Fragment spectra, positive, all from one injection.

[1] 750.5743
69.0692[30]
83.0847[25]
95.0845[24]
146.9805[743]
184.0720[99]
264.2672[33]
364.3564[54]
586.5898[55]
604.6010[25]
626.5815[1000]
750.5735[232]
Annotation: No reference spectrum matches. Formula candidates: C42H82NNaO6P+ 0.24. It comes off at 15.4 min.

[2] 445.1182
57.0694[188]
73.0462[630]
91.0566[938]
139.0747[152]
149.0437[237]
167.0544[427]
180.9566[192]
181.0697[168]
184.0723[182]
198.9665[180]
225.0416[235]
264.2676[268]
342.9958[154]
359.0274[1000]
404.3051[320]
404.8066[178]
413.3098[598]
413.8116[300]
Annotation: Tentative composition C20H26KN2O5S+. Much of the strong signal is not assigned to this ion. It comes off at 15.4 min.

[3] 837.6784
56.0493[67] C3H6N+
67.0536[94] C5H7+
71.0724[146]
86.0956[1000] C5H12N+
104.1058[89] C5H14NO+
111.1165[62] C8H15+
121.1009[68] C9H13+
146.9807[807] C2H5NaO4P+
184.0723[399]
264.2664[90] C18H34N+
392.3853[99] C26H50NO+
507.1620[62]
589.9570[61]
614.6262[85]
654.6130[883]
656.2476[60]
778.6030[402] C44H86NNaO6P+ (C3H9N lost)
837.6711[86] precursor
Annotation: Probably SM 42:1;O2, C47H95N2O6P, as [M+Na]+. (p = 0.80). It comes off at 15.4 min.

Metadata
Species: Homo sapiens
Acquired on: Orbitrap Fusion Lumos
This injection: material: plasma (NIST SRM 1950); method: C18 HSS T3, positive mode; extract: cold ethanol protein precipitation
Project: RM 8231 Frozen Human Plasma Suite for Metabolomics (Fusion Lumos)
